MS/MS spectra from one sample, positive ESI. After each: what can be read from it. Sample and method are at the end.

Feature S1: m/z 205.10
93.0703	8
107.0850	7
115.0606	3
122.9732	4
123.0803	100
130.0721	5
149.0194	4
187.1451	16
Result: No confident match or formula. Observed at 13.7 min.

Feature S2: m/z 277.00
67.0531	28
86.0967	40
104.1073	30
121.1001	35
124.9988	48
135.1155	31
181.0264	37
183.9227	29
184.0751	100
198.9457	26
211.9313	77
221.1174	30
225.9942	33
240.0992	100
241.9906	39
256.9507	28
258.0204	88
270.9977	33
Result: Not annotated. Observed at 13.7 min.

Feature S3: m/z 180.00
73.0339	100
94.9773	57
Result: Reads as inorganic or metal-containing ion. This scan alone may not settle the call. Confidence 0.78. Observed at 13.7 min.

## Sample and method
Sample origin: Mus musculus
Mass spectrometer: ABI Sciex 5600 TripleTOF
Sample: material: serum; treatment: none (chow diet); genotype: Ahr heterozygous (Ahr+/-); chromatography: Reversed phase; ACQUITY UPLC BEH C18 (100 x 2.1mm,1.7um)
Dataset: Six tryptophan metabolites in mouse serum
